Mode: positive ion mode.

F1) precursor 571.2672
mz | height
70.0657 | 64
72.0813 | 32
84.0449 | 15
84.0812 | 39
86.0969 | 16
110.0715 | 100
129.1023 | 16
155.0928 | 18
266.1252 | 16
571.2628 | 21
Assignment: Tentatively CSCCC(NC(=O)C(NC(=O)CNC(=O)C(CCC(N)=O)NC(=O)C(N)Cc1cnc[nH]1)C(C)C)C(=O)O or a related isomer (C23H38N8O7S, [M+H]+). Estimated probability 0.61. RT = 1.6 min.
Chance of each structure for C23H38N8O7S [M+H]+: CSCCC(NC(=O)C(NC(=O)CNC(=O)C(CCC(N)=O)NC(=O)C(N)Cc1cnc[nH]1)C(C)C)C(=O)O, p=0.61; none of these, p=0.39
Annotated peaks: 70.0657 = C4H8N+; 72.0813 = C4H10N+; 84.0449 = C4H6NO+; 84.0812 = C5H10N+; 86.0969 = C5H12N+; 110.0715 = C5H8N3+; 129.1023 = C6H13N2O+; 155.0928 = C6H11N4O+; 571.2628 = precursor

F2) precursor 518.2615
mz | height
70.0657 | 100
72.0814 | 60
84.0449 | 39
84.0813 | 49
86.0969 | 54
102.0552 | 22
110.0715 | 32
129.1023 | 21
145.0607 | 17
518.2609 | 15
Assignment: Tentative composition C24H40NO11+. This spectrum alone may not be enough to confirm it. Estimated probability 0.62. RT = 1.6 min

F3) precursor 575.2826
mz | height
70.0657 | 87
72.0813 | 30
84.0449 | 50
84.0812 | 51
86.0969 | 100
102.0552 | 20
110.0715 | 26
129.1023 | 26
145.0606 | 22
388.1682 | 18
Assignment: Tentative composition C27H39N6O8+. This spectrum alone may not be enough to confirm it. Estimated probability 0.70. RT = 1.6 min.
Chance of each structure for C27H38N6O8 [M+H]+: O=C1CCC(C(=O)NCC(=O)N2CCCC2C(=O)N2CCCC2C(=O)N2CCCC2C(=O)N2CCCC2C(=O)O)N1 (in silico), p=0.12; none of these, p=0.88
Annotated peaks: 70.0657 = C4H8N+; 72.0813 = C4H10N+; 84.0449 = C4H6NO+; 84.0812 = C5H10N+; 86.0969 = C5H12N+; 102.0552 = C4H8NO2+; 110.0715 = C5H8N3+; 129.1023 = C6H13N2O+; 145.0606 = C5H9N2O3+

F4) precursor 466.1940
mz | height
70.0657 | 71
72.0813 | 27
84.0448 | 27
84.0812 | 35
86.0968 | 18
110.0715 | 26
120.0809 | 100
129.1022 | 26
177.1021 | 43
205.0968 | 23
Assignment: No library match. Tentative formulas, best first: C20H28N5O8+ (score 0.09, explains 96%). Fragments with one fitting formula: 120.0809 C8H10N+, 110.0715 C5H8N3+, 86.0968 C5H12N+, 84.0812 C5H10N+, 84.0448 C4H6NO+, 72.0813 C4H10N+, 70.0657 C4H8N+. Often a marker: 120.0809 (phenylalanine immonium), 110.0715 (histidine immonium), 86.0968 (leucine or isoleucine immonium); isomers are possible. RT = 1.7 min

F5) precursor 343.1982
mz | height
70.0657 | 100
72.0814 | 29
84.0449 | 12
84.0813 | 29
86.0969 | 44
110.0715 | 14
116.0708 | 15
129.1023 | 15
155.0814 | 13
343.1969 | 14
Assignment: Tentatively Leu-Asn-Pro, CC(C)CC(N)C(=O)NC(CC(N)=O)C(=O)N1CCCC1C(=O)O or a related isomer (C15H26N4O5, [M+H]+). Estimated probability 0.50. RT = 1.7 min.
Chance of each structure for C15H26N4O5 [M+H]+: Leu-Asn-Pro, CC(C)CC(N)C(=O)NC(CC(N)=O)C(=O)N1CCCC1C(=O)O, p=0.05; Gln-Val-Pro, CC(C)C(NC(=O)C(N)CCC(N)=O)C(=O)N1CCCC1C(=O)O, p=0.04; Asn-Ile-Pro, CCC(C)C(NC(=O)C(N)CC(N)=O)C(=O)N1CCCC1C(=O)O, p=0.04; none of these, p=0.87
Annotated peaks: 70.0657 = C4H8N+; 72.0814 = C4H10N+; 84.0449 = C4H6NO+; 84.0813 = C5H10N+; 86.0969 = C5H12N+; 110.0715 = C5H8N3+; 116.0708 = C5H10NO2+; 129.1023 = C6H13N2O+; 155.0814 = C7H11N2O2+; 343.1969 = precursor

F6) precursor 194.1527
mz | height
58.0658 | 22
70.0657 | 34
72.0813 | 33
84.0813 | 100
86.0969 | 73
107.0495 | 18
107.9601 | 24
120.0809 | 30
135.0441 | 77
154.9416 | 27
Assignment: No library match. No formula scored well. Fragments with one fitting formula: 120.0809 C8H10N+, 107.0495 C7H7O+, 86.0969 C5H12N+, 84.0813 C5H10N+, 72.0813 C4H10N+, 70.0657 C4H8N+, 58.0658 C3H8N+. Often a marker: 120.0809 (phenylalanine immonium), 86.0969 (leucine or isoleucine immonium), 84.0813 (lysine or pipecolate immonium); isomers are possible. RT = 1.8 min

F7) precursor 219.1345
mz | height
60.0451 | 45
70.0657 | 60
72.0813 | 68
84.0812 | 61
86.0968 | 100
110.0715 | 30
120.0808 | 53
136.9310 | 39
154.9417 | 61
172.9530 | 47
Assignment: Tentative composition C9H19N2O4+. Likely class: Carboxylic acids and derivatives. Estimated probability 0.54. RT = 1.8 min.
Annotated peaks: 60.0451 = C2H6NO+; 70.0657 = C4H8N+; 72.0813 = C4H10N+; 84.0812 = C5H10N+; 86.0968 = C5H12N+; 120.0808 = C8H10N+

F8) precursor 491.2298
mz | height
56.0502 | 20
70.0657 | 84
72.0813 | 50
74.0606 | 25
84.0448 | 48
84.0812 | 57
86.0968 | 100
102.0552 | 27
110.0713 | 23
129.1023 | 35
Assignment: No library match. Tentative formulas, best first: C27H31N4O5+ (score 0.09, explains 96%). Fragments with one fitting formula: 110.0713 C5H8N3+, 102.0552 C4H8NO2+, 86.0968 C5H12N+, 84.0812 C5H10N+, 84.0448 C4H6NO+, 74.0606 C3H8NO+, 72.0813 C4H10N+, 70.0657 C4H8N+, 56.0502 C3H6N+. Often a marker: 110.0713 (histidine immonium), 86.0968 (leucine or isoleucine immonium), 84.0812 (lysine or pipecolate immonium); isomers are possible. RT = 1.9 min

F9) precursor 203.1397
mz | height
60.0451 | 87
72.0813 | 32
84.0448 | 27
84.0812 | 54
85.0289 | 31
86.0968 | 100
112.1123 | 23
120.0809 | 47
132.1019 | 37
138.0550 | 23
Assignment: Likely formula C9H18N2O3 ([M+H]+, ion C9H19N2O3+). Likely class: Carboxylic acids and derivatives. Estimated probability 0.82. RT = 1.9 min.
Annotated peaks: 60.0451 = C2H6NO+; 72.0813 = C4H10N+; 84.0448 = C4H6NO+; 84.0812 = C5H10N+; 85.0289 = C4H5O2+; 86.0968 = C5H12N+; 112.1123 = C7H14N+; 120.0809 = C8H10N+; 132.1019 = C6H14NO2+

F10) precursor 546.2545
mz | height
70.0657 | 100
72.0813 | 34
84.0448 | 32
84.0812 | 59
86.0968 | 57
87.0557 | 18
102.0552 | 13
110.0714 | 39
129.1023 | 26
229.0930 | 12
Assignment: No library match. No formula scored well. Fragments with one fitting formula: 110.0714 C5H8N3+, 102.0552 C4H8NO2+, 87.0557 C3H7N2O+, 86.0968 C5H12N+, 84.0812 C5H10N+, 84.0448 C4H6NO+, 72.0813 C4H10N+, 70.0657 C4H8N+. Often a marker: 110.0714 (histidine immonium), 84.0812 (lysine or pipecolate immonium), 84.0448 (glutamate or glutamine fragment); isomers are possible. RT = 1.9 min

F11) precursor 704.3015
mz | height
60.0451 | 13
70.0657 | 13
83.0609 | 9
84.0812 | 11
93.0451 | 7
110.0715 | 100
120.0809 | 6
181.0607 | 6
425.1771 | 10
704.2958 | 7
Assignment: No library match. No formula scored well. Fragments with one fitting formula: 120.0809 C8H10N+, 110.0715 C5H8N3+, 93.0451 C5H5N2+, 84.0812 C5H10N+, 83.0609 C4H7N2+, 70.0657 C4H8N+, 60.0451 C2H6NO+. Often a marker: 110.0715 (histidine immonium); isomers are possible. RT = 2.0 min

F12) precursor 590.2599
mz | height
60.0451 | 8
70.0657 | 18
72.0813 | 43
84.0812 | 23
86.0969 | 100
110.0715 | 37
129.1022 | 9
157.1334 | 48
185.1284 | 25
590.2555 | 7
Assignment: Likely formula C26H35N7O9 ([M+H]+, ion C26H36N7O9+). A better scan would help confirm this. Estimated probability 0.79. RT = 2.2 min.
Annotated peaks: 60.0451 = C2H6NO+; 70.0657 = C4H8N+; 72.0813 = C4H10N+; 84.0812 = C5H10N+; 86.0969 = C5H12N+; 110.0715 = C5H8N3+; 129.1022 = C6H13N2O+; 157.1334 = C8H17N2O+; 185.1284 = C9H17N2O2+; 590.2555 = precursor

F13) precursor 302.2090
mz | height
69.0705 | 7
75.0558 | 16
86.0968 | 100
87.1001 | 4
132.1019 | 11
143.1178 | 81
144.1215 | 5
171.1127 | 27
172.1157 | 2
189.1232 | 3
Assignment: Tentatively Gly-Leu-Ile, CCC(C)C(NC(=O)C(CC(C)C)NC(=O)CN)C(=O)O or a related isomer (C14H27N3O4, [M+H]+). Estimated probability 0.50. RT = 2.3 min.
Chance of each structure for C14H27N3O4 [M+H]+: Gly-Ile-Ile, CCC(C)C(NC(=O)C(NC(=O)CN)C(C)CC)C(=O)O, p=0.17; Gly-Leu-Ile, CCC(C)C(NC(=O)C(CC(C)C)NC(=O)CN)C(=O)O, p=0.05; Gly-Ile-Leu, CCC(C)C(NC(=O)CN)C(=O)NC(CC(C)C)C(=O)O, p=0.04; none of these, p=0.74
Annotated peaks: 69.0705 = C5H9+; 75.0558 = C2H7N2O+; 86.0968 = C5H12N+; 132.1019 = C6H14NO2+; 143.1178 = C7H15N2O+; 171.1127 = C8H15N2O2+

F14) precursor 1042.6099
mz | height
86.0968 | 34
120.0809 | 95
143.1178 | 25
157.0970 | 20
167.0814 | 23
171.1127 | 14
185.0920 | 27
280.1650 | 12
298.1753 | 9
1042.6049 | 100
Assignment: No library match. No formula scored well. Fragments with one fitting formula: 120.0809 C8H10N+, 86.0968 C5H12N+. Often a marker: 120.0809 (phenylalanine immonium), 86.0968 (leucine or isoleucine immonium); isomers are possible. RT = 2.3 min

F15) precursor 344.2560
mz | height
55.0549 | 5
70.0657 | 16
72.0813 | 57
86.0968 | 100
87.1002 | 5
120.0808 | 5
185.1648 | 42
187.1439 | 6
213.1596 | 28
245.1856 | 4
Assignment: Tentatively Val-Leu-Ile, CCC(C)C(NC(=O)C(CC(C)C)NC(=O)C(N)C(C)C)C(=O)O or a related isomer (C17H33N3O4, [M+H]+). Likely class: Polypeptides. Estimated probability 0.52. RT = 2.3 min.
Chance of each structure for C17H33N3O4 [M+H]+: Val-Ile-Ile, CCC(C)C(NC(=O)C(NC(=O)C(N)C(C)C)C(C)CC)C(=O)O, p=0.06; Val-Ile-Leu, CCC(C)C(NC(=O)C(N)C(C)C)C(=O)NC(CC(C)C)C(=O)O, p=0.04; Val-Leu-Ile, CCC(C)C(NC(=O)C(CC(C)C)NC(=O)C(N)C(C)C)C(=O)O, p=0.03; none of these, p=0.87
Annotated peaks: 55.0549 = C4H7+; 70.0657 = C4H8N+; 72.0813 = C4H10N+; 86.0968 = C5H12N+; 120.0808 = C8H10N+; 185.1648 = C10H21N2O+; 187.1439 = C9H19N2O2+; 213.1596 = C11H21N2O2+; 245.1856 = C12H25N2O3+

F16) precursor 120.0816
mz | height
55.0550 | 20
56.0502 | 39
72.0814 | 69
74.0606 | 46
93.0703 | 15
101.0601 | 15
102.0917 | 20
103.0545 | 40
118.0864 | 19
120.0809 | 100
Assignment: Ion formula C8H10N+; adduct and structure open. RT = 2.4 min

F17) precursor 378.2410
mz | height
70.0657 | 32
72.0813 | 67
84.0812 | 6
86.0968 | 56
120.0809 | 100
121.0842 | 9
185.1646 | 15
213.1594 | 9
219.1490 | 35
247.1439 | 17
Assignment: Tentatively Phe-Leu-Val, CC(C)CC(NC(=O)C(N)Cc1ccccc1)C(=O)NC(C(=O)O)C(C)C or a related isomer (C20H31N3O4, [M+H]+). Estimated probability 0.52. RT = 2.4 min.
Annotated peaks: 70.0657 = C4H8N+; 72.0813 = C4H10N+; 84.0812 = C5H10N+; 86.0968 = C5H12N+; 120.0809 = C8H10N+; 185.1646 = C10H21N2O+; 213.1594 = C11H21N2O2+; 219.1490 = C13H19N2O+; 247.1439 = C14H19N2O2+

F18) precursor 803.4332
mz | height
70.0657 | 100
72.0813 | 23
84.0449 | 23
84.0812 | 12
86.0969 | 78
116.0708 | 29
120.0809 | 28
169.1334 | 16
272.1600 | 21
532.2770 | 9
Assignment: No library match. No formula scored well. Fragments with one fitting formula: 120.0809 C8H10N+, 116.0708 C5H10NO2+, 86.0969 C5H12N+, 84.0812 C5H10N+, 84.0449 C4H6NO+, 72.0813 C4H10N+, 70.0657 C4H8N+. Often a marker: 120.0809 (phenylalanine immonium), 86.0969 (leucine or isoleucine immonium), 84.0449 (glutamate or glutamine fragment); isomers are possible. RT = 2.4 min

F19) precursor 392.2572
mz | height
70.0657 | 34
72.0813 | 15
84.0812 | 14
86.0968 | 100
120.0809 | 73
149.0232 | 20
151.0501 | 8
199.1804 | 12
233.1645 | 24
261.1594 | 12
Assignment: Tentatively Leu-Phe-Ile, CCC(C)C(NC(=O)C(Cc1ccccc1)NC(=O)C(N)CC(C)C)C(=O)O or a related isomer (C21H33N3O4, [M+H]+). Estimated probability 0.53. RT = 2.4 min.
Chance of each structure for C21H33N3O4 [M+H]+: Ile-Phe-Ile, CCC(C)C(N)C(=O)NC(Cc1ccccc1)C(=O)NC(C(=O)O)C(C)CC, p=0.09; Leu-Phe-Ile, CCC(C)C(NC(=O)C(Cc1ccccc1)NC(=O)C(N)CC(C)C)C(=O)O, p=0.07; Leu-Phe-Leu, CC(C)CC(N)C(=O)NC(Cc1ccccc1)C(=O)NC(CC(C)C)C(=O)O, p=0.05; Ile-Phe-Leu, CCC(C)C(N)C(=O)NC(Cc1ccccc1)C(=O)NC(CC(C)C)C(=O)O, p=0.03; none of these, p=0.76
Annotated peaks: 70.0657 = C4H8N+; 72.0813 = C4H10N+; 84.0812 = C5H10N+; 86.0968 = C5H12N+; 120.0809 = C8H10N+; 149.0232 = C8H5O3+; 151.0501 = C7H7N2O2+; 199.1804 = C11H23N2O+; 233.1645 = C14H21N2O+; 261.1594 = C15H21N2O2+

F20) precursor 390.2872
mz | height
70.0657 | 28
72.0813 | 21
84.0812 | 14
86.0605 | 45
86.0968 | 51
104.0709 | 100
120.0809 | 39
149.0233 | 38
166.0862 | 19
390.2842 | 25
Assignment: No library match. Tentative formulas, best first: C20H40NO6+ (score 0.32, explains 89%). Fragments with one fitting formula: 120.0809 C8H10N+, 104.0709 C4H10NO2+, 86.0968 C5H12N+, 86.0605 C4H8NO+, 84.0812 C5H10N+, 72.0813 C4H10N+, 70.0657 C4H8N+. Often a marker: 120.0809 (phenylalanine immonium), 86.0968 (leucine or isoleucine immonium), 70.0657 (proline immonium); isomers are possible. RT = 2.5 min

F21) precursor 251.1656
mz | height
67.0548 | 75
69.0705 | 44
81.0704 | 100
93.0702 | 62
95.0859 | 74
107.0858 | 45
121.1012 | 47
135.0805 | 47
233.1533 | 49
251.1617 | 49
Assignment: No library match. No formula scored well. Fragments with one fitting formula: 121.1012 C9H13+, 107.0858 C8H11+, 95.0859 C7H11+, 93.0702 C7H9+, 81.0704 C6H9+, 69.0705 C5H9+, 67.0548 C5H7+. RT = 2.5 min

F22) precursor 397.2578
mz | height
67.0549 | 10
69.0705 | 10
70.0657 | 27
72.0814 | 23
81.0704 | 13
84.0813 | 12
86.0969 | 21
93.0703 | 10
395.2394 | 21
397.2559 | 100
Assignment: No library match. No formula scored well. Fragments with one fitting formula: 93.0703 C7H9+, 86.0969 C5H12N+, 84.0813 C5H10N+, 81.0704 C6H9+, 72.0814 C4H10N+, 70.0657 C4H8N+, 69.0705 C5H9+, 67.0549 C5H7+. Often a marker: 86.0969 (leucine or isoleucine immonium), 84.0813 (lysine or pipecolate immonium), 70.0657 (proline immonium); isomers are possible. RT = 2.6 min

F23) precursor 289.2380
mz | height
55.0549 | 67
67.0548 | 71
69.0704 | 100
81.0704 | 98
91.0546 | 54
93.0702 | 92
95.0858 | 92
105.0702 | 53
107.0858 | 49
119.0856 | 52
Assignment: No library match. No formula scored well. Fragments with one fitting formula: 81.0704 C6H9+, 69.0704 C5H9+, 67.0548 C5H7+, 55.0549 C4H7+. RT = 2.6 min

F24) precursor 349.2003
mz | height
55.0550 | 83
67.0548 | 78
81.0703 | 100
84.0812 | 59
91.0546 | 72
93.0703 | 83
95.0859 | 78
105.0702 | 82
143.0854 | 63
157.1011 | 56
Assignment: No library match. No formula scored well. Fragments with one fitting formula: 157.1011 C12H13+, 143.0854 C11H11+, 105.0702 C8H9+, 95.0859 C7H11+, 93.0703 C7H9+, 91.0546 C7H7+, 84.0812 C5H10N+, 81.0703 C6H9+, 67.0548 C5H7+, 55.0550 C4H7+. Often a marker: 91.0546 (benzyl or tropylium), 84.0812 (lysine or pipecolate immonium); isomers are possible. RT = 2.6 min

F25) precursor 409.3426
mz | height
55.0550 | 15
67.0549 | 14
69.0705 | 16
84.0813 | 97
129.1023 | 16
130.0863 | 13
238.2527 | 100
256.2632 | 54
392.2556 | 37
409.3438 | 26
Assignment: A weak lead: FA 18:2 amide of lysine, C24H44N2O3, [M+H]+. Estimated probability 0.60. RT = 2.8 min.
Annotated peaks: 55.0550 = C4H7+; 67.0549 = C5H7+; 69.0705 = C5H9+; 84.0813 = C5H10N+; 129.1023 = C6H13N2O+; 130.0863 = C6H12NO2+; 238.2527 = C16H32N+; 256.2632 = C16H34NO+; 409.3438 = precursor

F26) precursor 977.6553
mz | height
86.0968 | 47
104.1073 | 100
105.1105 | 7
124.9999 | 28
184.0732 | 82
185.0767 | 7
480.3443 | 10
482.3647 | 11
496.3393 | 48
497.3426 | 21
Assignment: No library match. No formula scored well. Fragments with one fitting formula: 104.1073 C5H14NO+, 86.0968 C5H12N+. Often a marker: 104.1073 (choline); isomers are possible. RT = 2.9 min

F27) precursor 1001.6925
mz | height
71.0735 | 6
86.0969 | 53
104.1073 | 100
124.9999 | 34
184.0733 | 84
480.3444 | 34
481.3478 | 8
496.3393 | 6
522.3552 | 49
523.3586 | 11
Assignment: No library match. No formula scored well. Fragments with one fitting formula: 104.1073 C5H14NO+, 86.0969 C5H12N+. Often a marker: 104.1073 (choline); isomers are possible. RT = 3.0 min

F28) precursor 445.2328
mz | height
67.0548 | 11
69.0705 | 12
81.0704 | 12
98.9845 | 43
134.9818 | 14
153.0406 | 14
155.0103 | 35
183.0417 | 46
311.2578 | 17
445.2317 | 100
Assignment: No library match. Tentative formulas, best first: C20H39NaO7P+ (score 0.38, explains 94%). Fragments with one fitting formula: 81.0704 C6H9+, 69.0705 C5H9+, 67.0548 C5H7+. RT = 3.3 min

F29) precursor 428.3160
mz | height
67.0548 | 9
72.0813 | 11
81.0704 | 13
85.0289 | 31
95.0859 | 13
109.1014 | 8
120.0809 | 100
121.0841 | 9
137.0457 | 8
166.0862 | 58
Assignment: Likely formula C27H41NO3 ([M+H]+, ion C27H42NO3+). Estimated probability 0.91. RT = 3.3 min.
Annotated peaks: 67.0548 = C5H7+; 72.0813 = C4H10N+; 81.0704 = C6H9+; 85.0289 = C4H5O2+; 95.0859 = C7H11+; 109.1014 = C8H13+; 120.0809 = C8H10N+; 166.0862 = C9H12NO2+

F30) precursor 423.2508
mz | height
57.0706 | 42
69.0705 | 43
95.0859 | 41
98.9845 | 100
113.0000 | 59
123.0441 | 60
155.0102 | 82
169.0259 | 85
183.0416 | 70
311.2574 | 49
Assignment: A weak lead: LPA 17:1, C20H39O7P, [M+H]+. Estimated probability 0.54. RT = 3.3 min.
Annotated peaks: 57.0706 = C4H9+; 69.0705 = C5H9+; 95.0859 = C7H11+; 98.9845 = H4O4P+; 113.0000 = CH6O4P+; 123.0441 = C7H7O2+; 155.0102 = C3H8O5P+; 169.0259 = C4H10O5P+; 183.0416 = C5H12O5P+; 311.2574 = C19H35O3+

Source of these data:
Organism: Mus musculus
Acquired on: Q Exactive Plus
Study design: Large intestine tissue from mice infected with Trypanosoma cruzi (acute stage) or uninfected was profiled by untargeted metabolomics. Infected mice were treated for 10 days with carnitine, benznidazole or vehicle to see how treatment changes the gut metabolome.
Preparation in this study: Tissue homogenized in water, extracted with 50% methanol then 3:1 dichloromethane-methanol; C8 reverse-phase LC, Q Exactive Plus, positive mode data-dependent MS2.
Intestine segment position: B
Material: large intestine tissue
Time: 10 days of treatment
Health: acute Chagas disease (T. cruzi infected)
Treatment: benznidazole
Dataset: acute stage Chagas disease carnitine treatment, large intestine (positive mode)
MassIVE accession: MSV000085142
